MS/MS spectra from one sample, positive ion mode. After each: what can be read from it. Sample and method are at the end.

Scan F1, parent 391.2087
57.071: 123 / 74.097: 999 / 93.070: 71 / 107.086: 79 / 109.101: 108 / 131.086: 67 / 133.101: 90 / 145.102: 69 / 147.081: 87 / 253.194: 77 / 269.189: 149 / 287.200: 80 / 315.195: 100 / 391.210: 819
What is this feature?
Ion C20H32NaO6+, likely [M+Na]+ of C20H32O6; structure open. RT = 4.4 min

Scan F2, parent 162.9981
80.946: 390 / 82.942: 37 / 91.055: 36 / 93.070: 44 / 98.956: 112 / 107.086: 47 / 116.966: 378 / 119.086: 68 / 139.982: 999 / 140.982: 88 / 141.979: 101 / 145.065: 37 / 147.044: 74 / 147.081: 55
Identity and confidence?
Likely inorganic or metal-containing ion. RT = 4.5 min

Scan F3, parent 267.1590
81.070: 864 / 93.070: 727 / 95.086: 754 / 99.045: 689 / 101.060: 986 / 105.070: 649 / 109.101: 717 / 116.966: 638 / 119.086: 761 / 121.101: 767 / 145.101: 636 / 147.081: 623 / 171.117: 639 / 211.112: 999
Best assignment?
Ion formula C15H23O4+; adduct and structure open. RT = 4.5 min.
Peaks: 119.086: C9H11+ | 109.101: C8H13+ | 105.070: C8H9+ | 101.060: C5H9O2+ | 99.045: C5H7O2+ | 95.086: C7H11+ | 93.070: C7H9+ | 81.070: C6H9+

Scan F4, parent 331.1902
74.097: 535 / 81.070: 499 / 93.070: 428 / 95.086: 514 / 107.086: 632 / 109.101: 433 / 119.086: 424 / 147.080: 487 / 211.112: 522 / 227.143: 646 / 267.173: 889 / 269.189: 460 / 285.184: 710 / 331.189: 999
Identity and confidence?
Ion formula C20H27O4+; adduct and structure open. RT = 4.5 min.
Peaks: 331.189: C20H27O4+ (precursor) | 227.143: C16H19O+ | 211.112: C15H15O+ | 119.086: C9H11+ | 109.101: C8H13+ | 107.086: C8H11+ | 95.086: C7H11+ | 93.070: C7H9+ | 81.070: C6H9+

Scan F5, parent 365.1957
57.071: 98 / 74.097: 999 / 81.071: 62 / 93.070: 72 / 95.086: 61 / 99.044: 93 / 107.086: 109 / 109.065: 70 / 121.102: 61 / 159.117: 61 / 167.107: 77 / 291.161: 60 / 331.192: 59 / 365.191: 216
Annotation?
Ion C20H29O6+, likely [M+H]+ of C20H28O6; structure open. Some main peaks are unassigned, so the spectrum may be mixed. RT = 4.5 min

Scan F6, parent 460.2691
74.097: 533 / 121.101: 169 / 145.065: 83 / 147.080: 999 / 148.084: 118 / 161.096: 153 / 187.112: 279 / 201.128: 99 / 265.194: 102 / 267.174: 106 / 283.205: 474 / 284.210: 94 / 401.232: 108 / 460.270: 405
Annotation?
Tentative composition C26H38NO6+. RT = 4.5 min.
Peaks: 460.270: C26H38NO6+ (precursor) | 401.232: C24H33O5+ | 283.205: C20H27O+ | 267.174: C19H23O+ | 201.128: C14H17O+ | 187.112: C13H15O+ | 161.096: C11H13O+ | 145.065: C10H9O+ | 74.097: C4H12N+

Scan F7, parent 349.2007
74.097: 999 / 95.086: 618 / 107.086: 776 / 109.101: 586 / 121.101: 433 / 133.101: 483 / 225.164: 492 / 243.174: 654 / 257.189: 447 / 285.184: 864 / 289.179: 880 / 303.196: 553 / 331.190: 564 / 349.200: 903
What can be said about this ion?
Ion C20H29O5+, likely [M+H]+ of C20H28O5; structure open. RT = 4.5 min.
Peaks: 349.200: C20H29O5+ (precursor) | 331.190: C20H27O4+ | 303.196: C19H27O3+ | 289.179: C18H25O3+ | 285.184: C19H25O2+ | 243.174: C17H23O+ | 225.164: C17H21+ | 109.101: C8H13+ | 107.086: C8H11+ | 95.086: C7H11+

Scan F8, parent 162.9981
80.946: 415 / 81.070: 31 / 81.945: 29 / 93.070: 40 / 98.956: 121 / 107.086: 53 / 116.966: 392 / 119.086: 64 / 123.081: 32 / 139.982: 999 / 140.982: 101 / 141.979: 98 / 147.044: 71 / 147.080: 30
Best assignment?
Likely inorganic or metal-containing ion. RT = 4.6 min

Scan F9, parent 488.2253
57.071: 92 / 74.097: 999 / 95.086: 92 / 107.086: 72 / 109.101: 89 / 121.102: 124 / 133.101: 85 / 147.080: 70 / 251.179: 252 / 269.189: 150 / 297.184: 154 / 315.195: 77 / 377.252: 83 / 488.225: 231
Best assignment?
By mass alone: 109.101 C8H13+, 107.086 C8H11+, 95.086 C7H11+, 74.097 C4H12N+. RT = 4.6 min

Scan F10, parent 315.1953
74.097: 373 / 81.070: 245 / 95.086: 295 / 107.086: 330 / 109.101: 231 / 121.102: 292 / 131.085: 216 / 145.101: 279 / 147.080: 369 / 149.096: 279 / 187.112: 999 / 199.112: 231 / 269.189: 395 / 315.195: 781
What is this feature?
Ion C20H27O3+, likely [M+H]+ of C20H26O3; structure open. RT = 4.6 min.
Peaks: 315.195: C20H27O3+ (precursor) | 199.112: C14H15O+ | 187.112: C13H15O+ | 149.096: C10H13O+ | 109.101: C8H13+ | 107.086: C8H11+ | 95.086: C7H11+ | 81.070: C6H9+
Ranked candidates for C20H26O3 [M+H]+: 0.13 CC(C)c1ccc2c(c1)C(=O)CC1C(C)(C(=O)O)CCCC21C | 0.13 12-Oxograndiflorenic acid, C=C1CC23CCC4C(C)(C(=O)O)CCCC4(C)C2=CC(=O)C1C3 | 0.04 C=C1C(=O)C23CCC4C(C)(C(=O)O)CCCC4(C)C2=CCC1C3 | 0.70 other

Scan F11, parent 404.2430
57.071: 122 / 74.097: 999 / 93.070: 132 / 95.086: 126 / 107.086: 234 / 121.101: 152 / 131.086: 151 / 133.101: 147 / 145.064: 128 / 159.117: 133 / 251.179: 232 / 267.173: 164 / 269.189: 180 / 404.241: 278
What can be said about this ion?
Tentative composition C23H34NO5+. RT = 4.6 min.
Peaks: 404.241: C23H34NO5+ (precursor) | 269.189: C19H25O+ | 251.179: C19H23+ | 145.064: C10H9O+ | 107.086: C8H11+ | 95.086: C7H11+ | 93.070: C7H9+ | 74.097: C4H12N+ | 57.071: C4H9+

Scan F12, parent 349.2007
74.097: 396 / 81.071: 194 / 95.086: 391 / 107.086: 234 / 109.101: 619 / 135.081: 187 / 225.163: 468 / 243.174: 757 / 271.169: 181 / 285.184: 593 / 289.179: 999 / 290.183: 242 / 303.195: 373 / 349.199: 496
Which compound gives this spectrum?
Ion C20H29O5+, likely [M+H]+ of C20H28O5; structure open. RT = 4.6 min.
Peaks: 349.199: C20H29O5+ (precursor) | 303.195: C19H27O3+ | 289.179: C18H25O3+ | 285.184: C19H25O2+ | 271.169: C18H23O2+ | 243.174: C17H23O+ | 225.163: C17H21+ | 135.081: C9H11O+ | 109.101: C8H13+ | 107.086: C8H11+ | 95.086: C7H11+ | 81.071: C6H9+
Ranked candidates for C20H28O5 [M+H]+: 0.05 CC(=O)OC1CCC2(C)C(C1)CC1OC3OC(=O)C4(C)CCC2C1C34 | 0.05 Gibberellin A53, C=C1CC23CC1(O)CCC2C1(C)CCCC(C)(C(=O)O)C1C3C(=O)O | 0.90 other

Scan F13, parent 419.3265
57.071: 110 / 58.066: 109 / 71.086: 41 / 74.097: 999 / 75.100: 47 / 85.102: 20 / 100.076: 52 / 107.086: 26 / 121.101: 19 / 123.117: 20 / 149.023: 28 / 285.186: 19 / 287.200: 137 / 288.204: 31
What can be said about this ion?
Ranked ion formulas (unconfirmed): C25H43N2O3+, score 0.58. The first would be C25H42N2O3 as [M+H]+. Assuming C25H43N2O3+: fragments: 287.200 C19H27O2+, 100.076 C5H10NO+, 74.097 C4H12N+, 71.086 C5H11+, 58.066 C3H8N+, 57.071 C4H9+. RT = 4.7 min

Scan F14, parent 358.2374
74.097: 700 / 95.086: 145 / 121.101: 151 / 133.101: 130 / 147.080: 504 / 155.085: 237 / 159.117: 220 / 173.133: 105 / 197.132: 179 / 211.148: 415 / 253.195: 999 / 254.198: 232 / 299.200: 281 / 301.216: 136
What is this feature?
Ion C22H32NO3+, likely [M+H]+ of C22H31NO3; structure open. RT = 4.7 min.
Peaks: 301.216: C20H29O2+ | 253.195: C19H25+ | 211.148: C16H19+ | 197.132: C15H17+ | 155.085: C12H11+ | 95.086: C7H11+ | 74.097: C4H12N+
Ranked candidates for C22H31NO3 [M+H]+: 0.12 CC(=O)NC1CC2C(C)(C(=O)O)CCCC2(C)c2ccc(C(C)C)cc21 (in silico) | 0.88 other

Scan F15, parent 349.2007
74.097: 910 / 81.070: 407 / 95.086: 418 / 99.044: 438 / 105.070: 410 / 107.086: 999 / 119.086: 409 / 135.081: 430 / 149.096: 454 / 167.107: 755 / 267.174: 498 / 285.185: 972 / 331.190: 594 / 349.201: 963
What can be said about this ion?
Ion C20H29O5+, likely [M+H]+ of C20H28O5; structure open. RT = 4.7 min.
Peaks: 349.201: C20H29O5+ (precursor) | 331.190: C20H27O4+ | 285.185: C19H25O2+ | 267.174: C19H23O+ | 167.107: C10H15O2+ | 149.096: C10H13O+ | 135.081: C9H11O+ | 119.086: C9H11+ | 107.086: C8H11+ | 105.070: C8H9+ | 99.044: C5H7O2+ | 95.086: C7H11+ | 81.070: C6H9+

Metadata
Source given for the study: environmental samples
MS platform: Q Exactive HF
Preparation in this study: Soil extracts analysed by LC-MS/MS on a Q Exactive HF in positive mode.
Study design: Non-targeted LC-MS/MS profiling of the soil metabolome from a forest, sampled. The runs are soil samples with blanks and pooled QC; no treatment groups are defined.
Sample metadata: material: forest soil; setting: forest; method: positive mode LC-MS/MS, Q Exactive HF
Project: Tuebingen Forest Soil Meta-Metabolome
Accession: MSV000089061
